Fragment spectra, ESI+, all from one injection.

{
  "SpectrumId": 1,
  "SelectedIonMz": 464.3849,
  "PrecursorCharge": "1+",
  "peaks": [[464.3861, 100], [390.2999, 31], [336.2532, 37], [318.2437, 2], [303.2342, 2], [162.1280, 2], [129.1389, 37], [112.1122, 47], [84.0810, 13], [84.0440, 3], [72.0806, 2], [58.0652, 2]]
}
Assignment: Best ion formula, uncertain: C27H50N3O3+. RT 430 s. CE 32.
Peaks: 464.3861 C27H50N3O3+ precursor; 390.2999 C24H40NO3+ loss of C3H10N2; 336.2532 C20H34NO3+; 318.2437 C20H32NO2+; 162.1280 C11H16N+; 129.1389 C7H17N2+; 112.1122 C7H14N+; 84.0810 C5H10N+; 84.0440 C4H6NO+; 72.0806 C4H10N+; 58.0652 C3H8N+

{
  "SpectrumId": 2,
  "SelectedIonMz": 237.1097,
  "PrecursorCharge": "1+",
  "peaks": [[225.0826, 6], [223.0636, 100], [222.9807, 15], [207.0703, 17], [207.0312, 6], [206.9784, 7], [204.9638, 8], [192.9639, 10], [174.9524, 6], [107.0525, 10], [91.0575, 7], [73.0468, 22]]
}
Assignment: Likely siloxane background ion. The spectrum may be mixed. RT 430 s. CE 32.

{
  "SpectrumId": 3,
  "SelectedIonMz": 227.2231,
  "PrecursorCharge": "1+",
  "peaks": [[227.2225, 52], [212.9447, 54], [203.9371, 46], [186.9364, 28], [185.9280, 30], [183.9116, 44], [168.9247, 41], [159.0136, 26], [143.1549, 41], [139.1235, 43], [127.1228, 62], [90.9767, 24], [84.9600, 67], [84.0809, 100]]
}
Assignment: Best ion formula, uncertain: C12H27N4+. The spectrum may be mixed. RT 416 s. CE 32.

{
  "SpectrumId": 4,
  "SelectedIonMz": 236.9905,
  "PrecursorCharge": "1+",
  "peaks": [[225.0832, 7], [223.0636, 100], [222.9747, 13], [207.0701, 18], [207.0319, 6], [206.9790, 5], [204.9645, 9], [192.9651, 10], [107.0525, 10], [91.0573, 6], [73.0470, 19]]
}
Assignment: Likely siloxane background ion. The spectrum may be mixed. RT 424 s. CE 32.

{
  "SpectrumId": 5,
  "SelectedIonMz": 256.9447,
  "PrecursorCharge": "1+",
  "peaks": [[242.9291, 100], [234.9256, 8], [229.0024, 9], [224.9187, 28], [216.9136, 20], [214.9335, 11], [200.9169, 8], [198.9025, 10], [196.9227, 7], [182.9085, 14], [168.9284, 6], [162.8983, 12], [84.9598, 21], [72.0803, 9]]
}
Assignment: Likely inorganic or metal-containing ion. RT 421 s. CE 32.

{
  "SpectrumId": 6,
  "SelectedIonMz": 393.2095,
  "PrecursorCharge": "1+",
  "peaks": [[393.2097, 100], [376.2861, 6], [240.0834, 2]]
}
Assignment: The ion is C16H34NaO9+. This ion alone may not settle the call. RT 422 s. CE 32.

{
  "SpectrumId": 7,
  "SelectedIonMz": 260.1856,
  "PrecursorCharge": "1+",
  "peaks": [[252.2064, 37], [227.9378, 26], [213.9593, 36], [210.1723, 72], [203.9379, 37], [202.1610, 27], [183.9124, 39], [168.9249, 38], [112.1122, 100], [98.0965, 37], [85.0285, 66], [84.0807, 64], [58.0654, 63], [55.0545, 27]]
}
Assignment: Best ion formula, uncertain: C13H26NO4+. The spectrum may be mixed. RT 417 s. CE 32.

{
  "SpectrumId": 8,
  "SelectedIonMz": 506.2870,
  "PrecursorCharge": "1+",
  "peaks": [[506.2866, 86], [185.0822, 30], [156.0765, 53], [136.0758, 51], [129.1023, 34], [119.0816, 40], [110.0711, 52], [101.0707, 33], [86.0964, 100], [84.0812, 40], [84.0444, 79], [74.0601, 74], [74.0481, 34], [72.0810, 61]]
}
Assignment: C26H40N3O7+; most likely C26H39N3O7 as [M+H]+. No structure assigned. A better scan would help confirm this. The spectrum may be mixed. RT 424 s. CE 32.
Peaks: 506.2866 C26H40N3O7+ precursor; 156.0765 C6H10N3O2+; 136.0758 C8H10NO+; 129.1023 C6H13N2O+; 119.0816 C4H11N2O2+; 110.0711 C5H8N3+; 101.0707 C4H9N2O+; 86.0964 C5H12N+; 84.0812 C5H10N+; 84.0444 C4H6NO+; 74.0601 C3H8NO+; 72.0810 C4H10N+

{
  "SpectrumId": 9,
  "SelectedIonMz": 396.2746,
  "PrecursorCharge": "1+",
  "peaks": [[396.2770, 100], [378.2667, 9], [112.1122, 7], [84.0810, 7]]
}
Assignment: Best ion formula, uncertain: C22H38NO5+. RT 431 s. CE 32.
Peaks: 396.2770 C22H38NO5+ precursor; 112.1122 C7H14N+; 84.0810 C5H10N+
Chance of each structure for C22H37NO5 [M+H]+: CC1OC(=O)C2CC3(O)CCCCC3C(C(O)C(O)C3CCCC(C)N3C)C12 (in silico) (0.07); Prostaglandin H2-ethanolamine, CCCCCC(O)C=CC1C2CC(OO2)C1CC=CCCCC(=O)NCCO (0.03); not listed (0.90)

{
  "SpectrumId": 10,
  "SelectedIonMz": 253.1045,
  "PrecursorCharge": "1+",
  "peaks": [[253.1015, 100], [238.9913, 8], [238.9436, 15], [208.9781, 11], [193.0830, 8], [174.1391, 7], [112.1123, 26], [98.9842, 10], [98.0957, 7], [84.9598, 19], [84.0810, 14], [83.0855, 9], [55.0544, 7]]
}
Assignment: Likely inorganic or metal-containing ion. A better scan would help confirm this. RT 413 s. CE 32.

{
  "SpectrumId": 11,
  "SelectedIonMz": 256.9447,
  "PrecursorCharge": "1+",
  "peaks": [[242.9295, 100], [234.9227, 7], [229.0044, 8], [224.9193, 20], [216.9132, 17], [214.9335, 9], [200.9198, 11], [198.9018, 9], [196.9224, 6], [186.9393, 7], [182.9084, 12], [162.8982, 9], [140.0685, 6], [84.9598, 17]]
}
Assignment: Likely inorganic or metal-containing ion. RT 413 s. CE 32.

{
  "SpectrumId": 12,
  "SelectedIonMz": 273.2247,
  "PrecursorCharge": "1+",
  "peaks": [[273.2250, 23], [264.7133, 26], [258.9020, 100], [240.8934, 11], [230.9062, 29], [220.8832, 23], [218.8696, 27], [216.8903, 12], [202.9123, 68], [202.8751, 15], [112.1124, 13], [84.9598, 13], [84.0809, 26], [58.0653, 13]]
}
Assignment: Low-mass fragments fit 58.0653 C3H8N+. No confident formula. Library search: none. The spectrum may be mixed. RT 420 s. CE 32.

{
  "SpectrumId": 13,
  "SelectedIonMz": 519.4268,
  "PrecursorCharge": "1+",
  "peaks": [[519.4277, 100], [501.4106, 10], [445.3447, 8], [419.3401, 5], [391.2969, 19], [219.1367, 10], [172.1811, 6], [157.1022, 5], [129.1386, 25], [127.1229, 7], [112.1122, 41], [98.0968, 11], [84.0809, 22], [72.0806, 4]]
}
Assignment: Low-mass fragments fit 172.1811 C9H22N3+, 129.1386 C7H17N2+, 127.1229 C7H15N2+, 112.1122 C7H14N+, 98.0968 C6H12N+, 84.0809 C5H10N+, 72.0806 C4H10N+. Candidate ion formulas, none certain: C30H55N4O3+ (76% of fragment height). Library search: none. RT 415 s. CE 32.

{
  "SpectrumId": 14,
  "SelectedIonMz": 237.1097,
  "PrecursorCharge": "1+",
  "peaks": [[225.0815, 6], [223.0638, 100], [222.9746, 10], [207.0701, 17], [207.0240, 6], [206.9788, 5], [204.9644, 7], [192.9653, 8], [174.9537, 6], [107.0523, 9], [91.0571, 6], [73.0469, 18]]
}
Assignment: Likely siloxane background ion. The spectrum may be mixed. RT 425 s. CE 32.

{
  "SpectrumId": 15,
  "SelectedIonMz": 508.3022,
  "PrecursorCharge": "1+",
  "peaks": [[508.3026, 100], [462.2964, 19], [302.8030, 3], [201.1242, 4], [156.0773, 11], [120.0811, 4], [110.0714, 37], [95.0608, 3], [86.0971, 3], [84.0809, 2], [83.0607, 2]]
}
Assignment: Best ion formula, uncertain: C26H42N3O7+. RT 416 s. CE 32.
Peaks: 508.3026 C26H42N3O7+ precursor; 462.2964 C25H40N3O5+ loss of CH2O2; 201.1242 C9H17N2O3+; 156.0773 C6H10N3O2+; 120.0811 C8H10N+; 110.0714 C5H8N3+; 95.0608 C5H7N2+; 86.0971 C5H12N+; 84.0809 C5H10N+; 83.0607 C4H7N2+

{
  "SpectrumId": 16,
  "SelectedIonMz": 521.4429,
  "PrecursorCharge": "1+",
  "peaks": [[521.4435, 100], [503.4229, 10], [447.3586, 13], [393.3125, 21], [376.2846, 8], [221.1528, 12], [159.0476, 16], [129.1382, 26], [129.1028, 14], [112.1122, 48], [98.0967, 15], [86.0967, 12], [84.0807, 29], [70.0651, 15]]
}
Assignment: Low-mass fragments fit 129.1028 C6H13N2O+, 112.1122 C7H14N+, 98.0967 C6H12N+, 86.0967 C5H12N+, 84.0807 C5H10N+, 70.0651 C4H8N+. No confident formula. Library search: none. RT 420 s. CE 32.

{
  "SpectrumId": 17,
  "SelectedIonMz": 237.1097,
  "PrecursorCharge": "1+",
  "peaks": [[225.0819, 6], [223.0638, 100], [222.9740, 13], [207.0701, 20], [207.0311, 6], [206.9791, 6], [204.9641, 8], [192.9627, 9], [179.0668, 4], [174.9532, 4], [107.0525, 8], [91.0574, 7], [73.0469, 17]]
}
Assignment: Likely siloxane background ion. The spectrum may be mixed. RT 421 s. CE 32.

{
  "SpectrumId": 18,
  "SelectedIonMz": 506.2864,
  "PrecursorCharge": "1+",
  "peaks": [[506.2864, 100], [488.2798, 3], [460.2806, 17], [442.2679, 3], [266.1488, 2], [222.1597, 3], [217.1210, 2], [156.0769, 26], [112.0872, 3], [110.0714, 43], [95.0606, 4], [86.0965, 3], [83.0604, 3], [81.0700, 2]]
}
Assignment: C26H40N3O7+; most likely C26H39N3O7 as [M+H]+. No structure assigned. RT 428 s. CE 32.
Peaks: 506.2864 C26H40N3O7+ precursor; 460.2806 C25H38N3O5+ loss of CH2O2; 222.1597 C12H20N3O+; 156.0769 C6H10N3O2+; 112.0872 C5H10N3+; 110.0714 C5H8N3+; 95.0606 C5H7N2+; 86.0965 C5H12N+; 83.0604 C4H7N2+; 81.0700 C6H9+

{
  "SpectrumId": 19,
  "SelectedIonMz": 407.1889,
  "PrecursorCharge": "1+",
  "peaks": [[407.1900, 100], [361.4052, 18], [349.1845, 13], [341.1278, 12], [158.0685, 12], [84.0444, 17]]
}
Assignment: The ion is C16H32NaO10+. A better scan would help confirm this. The spectrum may be mixed. RT 420 s. CE 32.

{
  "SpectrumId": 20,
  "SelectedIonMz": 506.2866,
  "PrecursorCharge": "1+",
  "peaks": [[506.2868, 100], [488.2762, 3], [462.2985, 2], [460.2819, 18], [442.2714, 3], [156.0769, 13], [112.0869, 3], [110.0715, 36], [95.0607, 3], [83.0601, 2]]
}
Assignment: C26H40N3O7+; most likely C26H39N3O7 as [M+H]+. No structure assigned. RT 433 s. CE 32.
Peaks: 506.2868 C26H40N3O7+ precursor; 488.2762 C26H38N3O6+ loss of H2O; 460.2819 C25H38N3O5+ loss of CH2O2; 442.2714 C25H36N3O4+ loss of CH2O2 + H2O; 156.0769 C6H10N3O2+; 112.0869 C5H10N3+; 110.0715 C5H8N3+; 95.0607 C5H7N2+; 83.0601 C4H7N2+

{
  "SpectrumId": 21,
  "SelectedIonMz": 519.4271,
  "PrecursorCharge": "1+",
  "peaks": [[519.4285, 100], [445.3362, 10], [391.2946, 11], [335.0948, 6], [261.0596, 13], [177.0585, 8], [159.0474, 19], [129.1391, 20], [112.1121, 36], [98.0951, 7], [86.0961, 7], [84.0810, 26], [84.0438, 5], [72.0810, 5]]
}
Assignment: Low-mass fragments fit 129.1391 C7H17N2+, 112.1121 C7H14N+, 86.0961 C5H12N+, 84.0810 C5H10N+, 72.0810 C4H10N+. Candidate ion formulas, none certain: C30H55N4O3+ (55% of fragment height). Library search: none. RT 432 s. CE 32.

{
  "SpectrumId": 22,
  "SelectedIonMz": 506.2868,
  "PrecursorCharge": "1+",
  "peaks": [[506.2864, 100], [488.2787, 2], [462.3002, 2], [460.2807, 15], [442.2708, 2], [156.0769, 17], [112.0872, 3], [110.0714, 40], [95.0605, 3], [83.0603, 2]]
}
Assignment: C26H40N3O7+; most likely C26H39N3O7 as [M+H]+. No structure assigned. RT 419 s. CE 32.
Peaks: 506.2864 C26H40N3O7+ precursor; 460.2807 C25H38N3O5+ loss of CH2O2; 442.2708 C25H36N3O4+ loss of CH2O2 + H2O; 156.0769 C6H10N3O2+; 112.0872 C5H10N3+; 110.0714 C5H8N3+; 95.0605 C5H7N2+; 83.0603 C4H7N2+

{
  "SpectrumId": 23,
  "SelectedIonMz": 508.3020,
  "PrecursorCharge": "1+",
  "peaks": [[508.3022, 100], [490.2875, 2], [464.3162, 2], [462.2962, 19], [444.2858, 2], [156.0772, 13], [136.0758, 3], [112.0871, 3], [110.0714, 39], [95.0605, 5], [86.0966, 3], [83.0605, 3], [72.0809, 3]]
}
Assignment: Best ion formula, uncertain: C26H42N3O7+. RT 423 s. CE 32.
Peaks: 508.3022 C26H42N3O7+ precursor; 462.2962 C25H40N3O5+ loss of CH2O2; 444.2858 C25H38N3O4+ loss of CH2O2 + H2O; 156.0772 C6H10N3O2+; 136.0758 C8H10NO+; 112.0871 C5H10N3+; 110.0714 C5H8N3+; 95.0605 C5H7N2+; 86.0966 C5H12N+; 83.0605 C4H7N2+; 72.0809 C4H10N+

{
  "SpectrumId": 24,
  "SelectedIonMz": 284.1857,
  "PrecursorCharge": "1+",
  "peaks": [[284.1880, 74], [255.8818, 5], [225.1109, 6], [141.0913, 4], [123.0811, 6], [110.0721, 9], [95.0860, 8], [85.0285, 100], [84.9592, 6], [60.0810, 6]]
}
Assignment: Candidate ion formulas, none certain: C15H26NO4+ (54% of fragment height). Assuming C15H26NO4+: peaks explained: 141.0913 C8H13O2+, 123.0811 C8H11O+, 95.0860 C7H11+, 85.0285 C4H5O2+, 60.0810 C3H10N+. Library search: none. RT 427 s. CE 32.

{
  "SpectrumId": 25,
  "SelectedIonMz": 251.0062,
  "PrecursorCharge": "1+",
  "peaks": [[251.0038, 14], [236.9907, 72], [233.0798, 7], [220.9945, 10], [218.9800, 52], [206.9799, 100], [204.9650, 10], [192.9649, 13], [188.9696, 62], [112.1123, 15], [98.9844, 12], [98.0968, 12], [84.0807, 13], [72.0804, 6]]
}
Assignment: Likely inorganic or metal-containing ion. The spectrum may be mixed. RT 414 s. CE 32.

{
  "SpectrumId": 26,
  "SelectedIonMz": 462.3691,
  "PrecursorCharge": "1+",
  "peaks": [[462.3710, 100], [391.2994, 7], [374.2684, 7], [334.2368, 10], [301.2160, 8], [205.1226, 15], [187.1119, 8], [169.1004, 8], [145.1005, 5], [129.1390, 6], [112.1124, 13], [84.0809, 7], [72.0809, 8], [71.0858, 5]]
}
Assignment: Low-mass fragments fit 129.1390 C7H17N2+, 112.1124 C7H14N+, 84.0809 C5H10N+, 72.0809 C4H10N+, 71.0858 C5H11+. No confident formula. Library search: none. RT 416 s. CE 32.

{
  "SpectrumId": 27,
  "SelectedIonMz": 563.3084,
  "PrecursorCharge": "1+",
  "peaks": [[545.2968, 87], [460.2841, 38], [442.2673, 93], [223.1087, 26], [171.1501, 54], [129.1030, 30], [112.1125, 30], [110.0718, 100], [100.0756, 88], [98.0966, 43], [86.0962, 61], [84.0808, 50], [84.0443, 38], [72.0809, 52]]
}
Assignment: Low-mass fragments fit 112.1125 C7H14N+, 110.0718 C5H8N3+, 100.0756 C5H10NO+, 98.0966 C6H12N+, 86.0962 C5H12N+, 84.0808 C5H10N+, 84.0443 C4H6NO+, 72.0809 C4H10N+. No confident formula. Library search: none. RT 429 s. CE 32.

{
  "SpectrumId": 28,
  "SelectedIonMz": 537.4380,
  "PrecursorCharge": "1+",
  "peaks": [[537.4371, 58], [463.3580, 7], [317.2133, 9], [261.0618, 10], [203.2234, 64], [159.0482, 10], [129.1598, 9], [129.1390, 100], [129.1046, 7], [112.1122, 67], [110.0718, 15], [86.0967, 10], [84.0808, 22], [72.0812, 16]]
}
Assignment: Low-mass fragments fit 129.1390 C7H17N2+, 112.1122 C7H14N+, 110.0718 C5H8N3+, 86.0967 C5H12N+, 84.0808 C5H10N+, 72.0812 C4H10N+. Candidate ion formulas, none certain: C30H57N4O4+ (77% of fragment height). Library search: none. RT 431 s. CE 32.

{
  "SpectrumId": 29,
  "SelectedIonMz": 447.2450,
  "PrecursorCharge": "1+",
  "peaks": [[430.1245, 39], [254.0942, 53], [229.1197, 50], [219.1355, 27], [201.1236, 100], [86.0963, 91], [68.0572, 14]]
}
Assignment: [M+H]+ of C19H34N4O8; a weak lead is Asp-Leu-Leu-Ser, CC(C)CC(NC(=O)C(N)CC(=O)O)C(=O)NC(CC(C)C)C(=O)NC(CO)C(=O)O or something close to it. Likely class: Polypeptides. RT 423 s. CE 32.
Peaks: 254.0942 C16H14O3+•; 201.1236 C9H17N2O3+; 86.0963 C5H12N+

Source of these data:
Organism or sample type: Homo sapiens
Instrument: Thermo Q Exactive HF-X Orbitrap
Study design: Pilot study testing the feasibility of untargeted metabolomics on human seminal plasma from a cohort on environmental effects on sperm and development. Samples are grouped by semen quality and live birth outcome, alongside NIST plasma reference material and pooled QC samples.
Birth outcome: Not-live birth
Material: seminal plasma
Clinical group: low semen quality
Sample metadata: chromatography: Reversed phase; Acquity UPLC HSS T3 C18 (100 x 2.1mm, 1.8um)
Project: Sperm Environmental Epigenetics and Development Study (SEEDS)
